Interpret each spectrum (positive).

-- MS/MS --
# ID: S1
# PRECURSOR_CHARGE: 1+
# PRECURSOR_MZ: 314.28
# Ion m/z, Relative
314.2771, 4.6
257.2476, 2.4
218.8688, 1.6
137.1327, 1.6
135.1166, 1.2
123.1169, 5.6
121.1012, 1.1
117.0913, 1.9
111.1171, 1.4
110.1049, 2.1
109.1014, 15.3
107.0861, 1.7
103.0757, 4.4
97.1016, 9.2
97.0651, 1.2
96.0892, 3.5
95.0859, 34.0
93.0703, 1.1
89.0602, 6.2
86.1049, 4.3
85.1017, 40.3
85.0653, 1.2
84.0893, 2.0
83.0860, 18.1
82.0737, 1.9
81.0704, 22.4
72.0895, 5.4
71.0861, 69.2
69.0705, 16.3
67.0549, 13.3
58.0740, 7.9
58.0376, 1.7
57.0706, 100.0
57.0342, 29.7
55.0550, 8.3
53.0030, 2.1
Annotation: Low-mass fragments fit 109.1014 C8H13+, 95.0859 C7H11+, 85.1017 C6H13+, 83.0860 C6H11+, 81.0704 C6H9+, 71.0861 C5H11+, 69.0705 C5H9+, 67.0549 C5H7+. No confident formula. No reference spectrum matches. tR 6.0 min.

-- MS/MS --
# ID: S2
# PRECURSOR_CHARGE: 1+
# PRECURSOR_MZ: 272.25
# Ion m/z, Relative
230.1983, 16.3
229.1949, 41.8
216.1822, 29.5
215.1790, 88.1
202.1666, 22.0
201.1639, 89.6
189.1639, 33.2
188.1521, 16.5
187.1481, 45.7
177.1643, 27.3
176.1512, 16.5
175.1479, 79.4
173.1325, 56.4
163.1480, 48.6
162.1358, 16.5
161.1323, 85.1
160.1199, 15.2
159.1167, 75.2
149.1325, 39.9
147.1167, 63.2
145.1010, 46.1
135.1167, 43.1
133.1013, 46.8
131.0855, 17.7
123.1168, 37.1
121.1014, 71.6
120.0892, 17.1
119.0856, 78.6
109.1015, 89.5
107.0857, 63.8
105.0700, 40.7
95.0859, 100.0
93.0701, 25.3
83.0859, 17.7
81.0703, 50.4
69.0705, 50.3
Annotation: Low-mass fragments fit 69.0705 C5H9+. No confident formula. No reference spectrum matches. tR 5.9 min.

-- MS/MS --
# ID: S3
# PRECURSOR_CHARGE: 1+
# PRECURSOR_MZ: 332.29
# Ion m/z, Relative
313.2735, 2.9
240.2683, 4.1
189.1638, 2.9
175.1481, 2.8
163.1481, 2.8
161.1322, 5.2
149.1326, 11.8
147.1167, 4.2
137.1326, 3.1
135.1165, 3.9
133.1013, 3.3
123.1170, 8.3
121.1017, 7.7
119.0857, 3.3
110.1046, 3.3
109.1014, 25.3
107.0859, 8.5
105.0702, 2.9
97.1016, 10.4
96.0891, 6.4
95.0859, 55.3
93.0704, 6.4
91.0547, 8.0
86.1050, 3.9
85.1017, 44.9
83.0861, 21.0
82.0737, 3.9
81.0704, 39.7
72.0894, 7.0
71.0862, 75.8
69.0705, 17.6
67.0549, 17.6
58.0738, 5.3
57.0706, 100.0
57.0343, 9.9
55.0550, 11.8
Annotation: Low-mass fragments fit 109.1014 C8H13+, 95.0859 C7H11+, 85.1017 C6H13+, 83.0861 C6H11+, 81.0704 C6H9+, 71.0862 C5H11+, 69.0705 C5H9+, 67.0549 C5H7+. No confident formula. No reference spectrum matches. tR 6.0 min.

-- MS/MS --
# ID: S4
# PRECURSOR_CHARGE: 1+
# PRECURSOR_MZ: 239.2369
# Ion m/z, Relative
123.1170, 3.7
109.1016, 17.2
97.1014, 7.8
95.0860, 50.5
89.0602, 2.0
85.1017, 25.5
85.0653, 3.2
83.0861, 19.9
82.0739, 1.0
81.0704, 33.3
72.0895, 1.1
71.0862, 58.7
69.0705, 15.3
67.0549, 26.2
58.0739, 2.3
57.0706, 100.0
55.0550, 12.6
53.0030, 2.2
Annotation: Low-mass fragments fit 109.1016 C8H13+, 95.0860 C7H11+, 85.1017 C6H13+, 83.0861 C6H11+, 81.0704 C6H9+, 71.0862 C5H11+, 69.0705 C5H9+, 67.0549 C5H7+. No confident formula. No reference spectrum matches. tR 6.0 min.

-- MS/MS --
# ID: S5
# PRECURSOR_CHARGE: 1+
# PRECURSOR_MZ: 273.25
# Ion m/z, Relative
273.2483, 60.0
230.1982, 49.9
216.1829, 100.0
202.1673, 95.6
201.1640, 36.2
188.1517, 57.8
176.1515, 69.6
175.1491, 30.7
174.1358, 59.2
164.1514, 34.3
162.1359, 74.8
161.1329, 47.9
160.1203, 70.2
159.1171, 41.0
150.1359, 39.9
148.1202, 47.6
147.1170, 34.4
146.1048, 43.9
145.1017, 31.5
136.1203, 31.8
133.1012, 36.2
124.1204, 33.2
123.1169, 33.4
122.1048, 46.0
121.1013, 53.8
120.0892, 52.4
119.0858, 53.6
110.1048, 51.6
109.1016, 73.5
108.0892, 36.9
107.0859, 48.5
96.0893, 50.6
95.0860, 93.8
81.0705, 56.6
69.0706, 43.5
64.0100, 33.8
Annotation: Low-mass fragments fit 69.0706 C5H9+. No confident formula. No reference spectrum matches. tR 5.9 min.

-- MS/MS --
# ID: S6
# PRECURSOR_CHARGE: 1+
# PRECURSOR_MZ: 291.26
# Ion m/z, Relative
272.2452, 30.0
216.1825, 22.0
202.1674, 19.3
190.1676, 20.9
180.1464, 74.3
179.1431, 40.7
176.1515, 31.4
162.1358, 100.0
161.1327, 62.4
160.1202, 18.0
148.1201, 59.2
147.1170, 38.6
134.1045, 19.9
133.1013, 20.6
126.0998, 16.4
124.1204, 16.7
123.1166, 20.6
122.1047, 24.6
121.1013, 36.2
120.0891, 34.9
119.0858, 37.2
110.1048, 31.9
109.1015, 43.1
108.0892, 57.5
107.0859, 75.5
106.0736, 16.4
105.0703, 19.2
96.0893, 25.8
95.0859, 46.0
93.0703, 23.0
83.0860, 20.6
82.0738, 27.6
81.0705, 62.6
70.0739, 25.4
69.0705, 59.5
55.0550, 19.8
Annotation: Low-mass fragments fit 83.0860 C6H11+, 81.0705 C6H9+, 69.0705 C5H9+. No confident formula. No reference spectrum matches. tR 5.9 min.

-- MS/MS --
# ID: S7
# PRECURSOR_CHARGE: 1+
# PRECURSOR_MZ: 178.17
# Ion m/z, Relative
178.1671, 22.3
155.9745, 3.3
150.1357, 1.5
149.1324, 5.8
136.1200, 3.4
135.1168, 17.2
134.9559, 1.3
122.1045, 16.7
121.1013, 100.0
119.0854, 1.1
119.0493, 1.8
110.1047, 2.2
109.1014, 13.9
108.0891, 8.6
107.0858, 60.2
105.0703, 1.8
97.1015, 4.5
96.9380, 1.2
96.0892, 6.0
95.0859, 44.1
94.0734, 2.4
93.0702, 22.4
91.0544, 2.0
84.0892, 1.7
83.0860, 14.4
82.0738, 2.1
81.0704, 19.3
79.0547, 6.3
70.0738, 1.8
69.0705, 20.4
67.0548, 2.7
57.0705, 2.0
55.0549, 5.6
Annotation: Low-mass fragments fit 149.1324 C11H17+, 135.1168 C10H15+, 109.1014 C8H13+, 107.0858 C8H11+. No confident formula. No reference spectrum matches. tR 5.9 min.

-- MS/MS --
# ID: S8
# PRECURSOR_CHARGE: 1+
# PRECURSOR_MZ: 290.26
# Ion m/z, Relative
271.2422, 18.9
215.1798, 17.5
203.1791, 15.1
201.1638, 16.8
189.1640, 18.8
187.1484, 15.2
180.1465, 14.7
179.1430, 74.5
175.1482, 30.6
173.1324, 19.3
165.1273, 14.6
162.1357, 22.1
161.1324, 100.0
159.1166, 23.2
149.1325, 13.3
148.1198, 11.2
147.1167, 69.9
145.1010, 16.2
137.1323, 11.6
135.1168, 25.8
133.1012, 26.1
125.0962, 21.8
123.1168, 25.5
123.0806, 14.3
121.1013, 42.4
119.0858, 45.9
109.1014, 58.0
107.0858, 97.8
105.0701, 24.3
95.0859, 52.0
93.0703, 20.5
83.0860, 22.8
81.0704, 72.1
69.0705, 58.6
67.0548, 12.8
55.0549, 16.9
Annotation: Low-mass fragments fit 161.1324 C12H17+, 147.1167 C11H15+, 119.0858 C9H11+, 109.1014 C8H13+, 107.0858 C8H11+, 95.0859 C7H11+, 81.0704 C6H9+, 69.0705 C5H9+. No confident formula. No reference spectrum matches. tR 5.9 min.

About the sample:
Organism: Euphorbiaceae
Mass spectrometer: Q-Exactive Plus
Preparation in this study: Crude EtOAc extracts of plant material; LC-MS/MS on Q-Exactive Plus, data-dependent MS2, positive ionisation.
Extract: ethyl acetate
Method: Q-Exactive Plus, ddMS2, positive mode
Setting: New Caledonia
Material: plant crude extract
Project: New Caledonian Euphorbiaceae part2
MassIVE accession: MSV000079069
